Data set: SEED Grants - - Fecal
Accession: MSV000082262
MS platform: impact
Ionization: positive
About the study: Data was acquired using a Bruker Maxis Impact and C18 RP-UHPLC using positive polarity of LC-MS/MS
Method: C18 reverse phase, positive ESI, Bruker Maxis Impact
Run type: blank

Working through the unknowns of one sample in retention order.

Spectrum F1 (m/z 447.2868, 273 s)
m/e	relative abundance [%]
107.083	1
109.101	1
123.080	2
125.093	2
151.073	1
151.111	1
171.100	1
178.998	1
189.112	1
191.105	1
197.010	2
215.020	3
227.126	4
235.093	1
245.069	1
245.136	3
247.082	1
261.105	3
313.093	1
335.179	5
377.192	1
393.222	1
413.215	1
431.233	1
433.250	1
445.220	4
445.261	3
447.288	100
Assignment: No formula scored well. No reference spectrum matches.

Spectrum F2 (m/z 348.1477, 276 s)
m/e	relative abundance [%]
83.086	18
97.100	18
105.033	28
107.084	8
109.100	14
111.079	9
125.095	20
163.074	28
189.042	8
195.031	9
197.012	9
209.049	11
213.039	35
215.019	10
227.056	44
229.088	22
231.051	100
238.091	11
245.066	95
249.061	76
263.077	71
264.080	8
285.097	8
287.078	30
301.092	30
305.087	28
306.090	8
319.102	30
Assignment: By mass alone: 97.100 C7H13+, 83.086 C6H11+. Tentative formulas, best first: C18H22NO6+ (score 0.11, explains 89%). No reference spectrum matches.

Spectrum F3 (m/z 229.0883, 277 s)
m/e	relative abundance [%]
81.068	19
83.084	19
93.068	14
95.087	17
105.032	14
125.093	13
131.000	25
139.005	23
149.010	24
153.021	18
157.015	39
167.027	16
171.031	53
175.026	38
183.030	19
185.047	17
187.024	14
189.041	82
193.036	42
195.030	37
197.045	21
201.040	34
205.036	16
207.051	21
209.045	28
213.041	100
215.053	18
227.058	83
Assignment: By mass alone: 95.087 C7H11+, 83.084 C6H11+. No formula scored well. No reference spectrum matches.

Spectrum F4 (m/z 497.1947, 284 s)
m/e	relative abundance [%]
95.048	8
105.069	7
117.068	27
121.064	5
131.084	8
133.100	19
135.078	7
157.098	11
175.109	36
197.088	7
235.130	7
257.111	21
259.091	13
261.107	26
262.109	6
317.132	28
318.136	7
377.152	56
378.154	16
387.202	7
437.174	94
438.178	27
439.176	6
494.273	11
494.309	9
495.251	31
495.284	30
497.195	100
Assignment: Mass differences fit C2H4O2 to 437.174, C6H12O6 to 317.132. No formula scored well. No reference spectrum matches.

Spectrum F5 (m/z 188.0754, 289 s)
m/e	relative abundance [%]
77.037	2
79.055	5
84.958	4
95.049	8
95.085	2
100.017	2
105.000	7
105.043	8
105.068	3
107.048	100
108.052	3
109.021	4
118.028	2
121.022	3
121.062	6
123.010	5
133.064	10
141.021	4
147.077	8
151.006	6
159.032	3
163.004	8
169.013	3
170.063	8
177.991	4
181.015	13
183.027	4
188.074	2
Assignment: Tentative formulas, best first: C8H14NO2S+ (score 0.51, explains 40%). If C8H14NO2S+: peaks explained: 170.063 C8H12NOS+, 107.048 C7H7O+, 105.000 C3H5O2S+, 95.049 C6H7O+, 79.055 C6H7+. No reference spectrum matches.

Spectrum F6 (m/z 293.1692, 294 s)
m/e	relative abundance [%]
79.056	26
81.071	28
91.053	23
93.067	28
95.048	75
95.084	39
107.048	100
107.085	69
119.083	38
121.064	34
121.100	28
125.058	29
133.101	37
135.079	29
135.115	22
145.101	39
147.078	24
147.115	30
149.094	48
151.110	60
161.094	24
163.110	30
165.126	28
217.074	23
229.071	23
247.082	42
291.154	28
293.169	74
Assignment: By mass alone: 81.071 C6H9+, 79.056 C6H7+. Tentative formulas, best first: C12H25N2O6+ (score 0.12, explains 95%). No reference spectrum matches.

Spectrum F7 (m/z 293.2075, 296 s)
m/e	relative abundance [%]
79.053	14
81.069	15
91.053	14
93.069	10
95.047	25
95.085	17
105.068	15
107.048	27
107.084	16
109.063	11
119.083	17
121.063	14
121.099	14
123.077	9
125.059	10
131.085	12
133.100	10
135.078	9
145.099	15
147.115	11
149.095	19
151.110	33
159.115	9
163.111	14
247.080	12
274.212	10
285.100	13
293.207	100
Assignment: Tentative formulas, best first: C13H29N2O5+ (score 0.18, explains 91%). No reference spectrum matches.

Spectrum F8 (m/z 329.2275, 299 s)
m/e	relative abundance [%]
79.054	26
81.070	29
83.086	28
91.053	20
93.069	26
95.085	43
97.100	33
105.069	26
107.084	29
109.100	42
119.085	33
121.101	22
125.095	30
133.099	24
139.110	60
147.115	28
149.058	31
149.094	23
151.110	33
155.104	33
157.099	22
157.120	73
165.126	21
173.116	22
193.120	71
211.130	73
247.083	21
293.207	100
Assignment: Mass differences fit 2 H2O to 293.207. By mass alone: 97.100 C7H13+, 83.086 C6H11+. No formula scored well. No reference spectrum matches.

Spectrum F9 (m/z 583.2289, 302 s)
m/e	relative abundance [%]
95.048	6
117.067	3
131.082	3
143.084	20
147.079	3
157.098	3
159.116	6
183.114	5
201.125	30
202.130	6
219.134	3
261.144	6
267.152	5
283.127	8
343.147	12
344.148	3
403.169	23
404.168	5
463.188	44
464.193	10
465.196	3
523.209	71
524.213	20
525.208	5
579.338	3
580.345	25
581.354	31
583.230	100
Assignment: Mass differences fit C2H4O2 to 523.209, C6H12O6 to 403.169. No formula scored well. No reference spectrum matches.

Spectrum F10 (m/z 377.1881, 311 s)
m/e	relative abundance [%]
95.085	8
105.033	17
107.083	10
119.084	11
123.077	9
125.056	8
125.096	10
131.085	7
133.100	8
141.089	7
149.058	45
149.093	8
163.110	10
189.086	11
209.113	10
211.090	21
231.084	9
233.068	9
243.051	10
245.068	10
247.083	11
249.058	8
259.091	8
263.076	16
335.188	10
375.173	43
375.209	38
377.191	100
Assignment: No formula scored well. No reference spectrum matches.

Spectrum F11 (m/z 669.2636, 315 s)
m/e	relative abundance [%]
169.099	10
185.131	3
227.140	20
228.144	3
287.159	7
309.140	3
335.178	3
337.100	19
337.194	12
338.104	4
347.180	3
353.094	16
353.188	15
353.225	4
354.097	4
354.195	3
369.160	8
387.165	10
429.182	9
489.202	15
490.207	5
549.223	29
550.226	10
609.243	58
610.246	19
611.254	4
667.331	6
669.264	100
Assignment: Mass differences fit C2H4O2 to 609.243, C6H12O6 to 489.202. No formula scored well. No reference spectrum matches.

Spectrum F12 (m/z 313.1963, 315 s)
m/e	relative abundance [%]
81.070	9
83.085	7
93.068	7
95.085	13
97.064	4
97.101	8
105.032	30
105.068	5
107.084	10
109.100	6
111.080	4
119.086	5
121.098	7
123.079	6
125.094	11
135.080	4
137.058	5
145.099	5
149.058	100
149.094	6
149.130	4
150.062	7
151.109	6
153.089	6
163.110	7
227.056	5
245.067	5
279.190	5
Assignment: By mass alone: 97.101 C7H13+, 83.085 C6H11+. No formula scored well. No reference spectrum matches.

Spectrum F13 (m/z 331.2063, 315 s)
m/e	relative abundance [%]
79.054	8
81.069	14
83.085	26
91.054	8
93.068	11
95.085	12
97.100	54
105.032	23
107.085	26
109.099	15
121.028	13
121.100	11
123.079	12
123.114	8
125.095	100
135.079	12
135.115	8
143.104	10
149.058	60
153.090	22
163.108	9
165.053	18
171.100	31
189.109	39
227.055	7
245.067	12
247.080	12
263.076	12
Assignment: Best ion formula, uncertain: C13H27N6O4+. The call may need more than this one scan. (p = 0.51).
Fragment ions: 79.054 C6H7+ | 81.069 C6H9+ | 83.085 C6H11+ | 91.054 C7H7+ | 95.085 C7H11+ | 97.100 C7H13+ | 107.085 C8H11+ | 121.028 C7H5O2+ | 121.100 C9H13+ | 135.115 C5H15N2O2+ | 163.108 C6H15N2O3+

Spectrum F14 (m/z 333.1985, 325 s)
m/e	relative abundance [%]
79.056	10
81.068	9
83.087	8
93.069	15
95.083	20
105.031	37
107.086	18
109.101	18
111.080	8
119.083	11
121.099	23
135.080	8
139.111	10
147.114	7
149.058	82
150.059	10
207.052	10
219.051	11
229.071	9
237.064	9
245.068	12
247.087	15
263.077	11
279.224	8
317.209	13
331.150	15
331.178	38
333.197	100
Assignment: By mass alone: 83.087 C6H11+, 79.056 C6H7+. No formula scored well. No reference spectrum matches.

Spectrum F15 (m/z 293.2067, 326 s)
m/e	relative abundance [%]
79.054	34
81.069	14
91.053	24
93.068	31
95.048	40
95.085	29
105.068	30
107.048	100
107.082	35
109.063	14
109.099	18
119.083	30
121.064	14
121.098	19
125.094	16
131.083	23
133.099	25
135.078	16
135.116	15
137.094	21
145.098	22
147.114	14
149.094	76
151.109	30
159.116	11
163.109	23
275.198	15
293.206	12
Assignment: Mass differences fit H2O to 275.198. Tentative formulas, best first: C13H29N2O5+ (score 0.33, explains 92%). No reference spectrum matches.

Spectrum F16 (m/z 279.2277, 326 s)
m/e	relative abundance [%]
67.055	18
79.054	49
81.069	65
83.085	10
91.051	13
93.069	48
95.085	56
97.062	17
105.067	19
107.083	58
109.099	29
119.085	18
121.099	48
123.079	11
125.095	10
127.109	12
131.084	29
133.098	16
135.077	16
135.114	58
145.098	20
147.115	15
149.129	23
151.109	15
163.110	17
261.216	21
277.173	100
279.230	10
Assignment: Mass differences fit H2O to 261.216. By mass alone: 83.085 C6H11+, 67.055 C5H7+. No formula scored well. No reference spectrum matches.

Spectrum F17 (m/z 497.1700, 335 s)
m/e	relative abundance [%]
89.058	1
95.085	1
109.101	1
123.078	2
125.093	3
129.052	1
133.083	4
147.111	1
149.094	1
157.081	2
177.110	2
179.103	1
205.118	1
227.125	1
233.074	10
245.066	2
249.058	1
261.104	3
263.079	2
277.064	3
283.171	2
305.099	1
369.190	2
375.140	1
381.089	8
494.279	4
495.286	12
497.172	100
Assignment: By mass alone: 147.111 C6H15N2O2+, 89.058 C4H9O2+. No formula scored well. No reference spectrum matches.

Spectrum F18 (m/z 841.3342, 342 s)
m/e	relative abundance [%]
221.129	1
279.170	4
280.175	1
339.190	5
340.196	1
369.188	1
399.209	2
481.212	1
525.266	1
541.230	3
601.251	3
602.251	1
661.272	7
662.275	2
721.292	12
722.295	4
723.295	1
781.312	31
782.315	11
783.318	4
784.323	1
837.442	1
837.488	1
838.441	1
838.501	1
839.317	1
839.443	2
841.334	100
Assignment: Mass differences fit C2H4O2 to 781.312, C6H12O6 to 661.272. No formula scored well. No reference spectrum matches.

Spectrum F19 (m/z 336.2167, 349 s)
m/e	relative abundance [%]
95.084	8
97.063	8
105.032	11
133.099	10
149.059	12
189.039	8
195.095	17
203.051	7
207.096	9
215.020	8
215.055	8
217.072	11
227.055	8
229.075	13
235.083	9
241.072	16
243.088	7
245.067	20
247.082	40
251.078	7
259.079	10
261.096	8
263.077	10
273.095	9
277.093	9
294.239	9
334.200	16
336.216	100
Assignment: Best ion formula, uncertain: C19H30NO4+. The call may need more than this one scan.
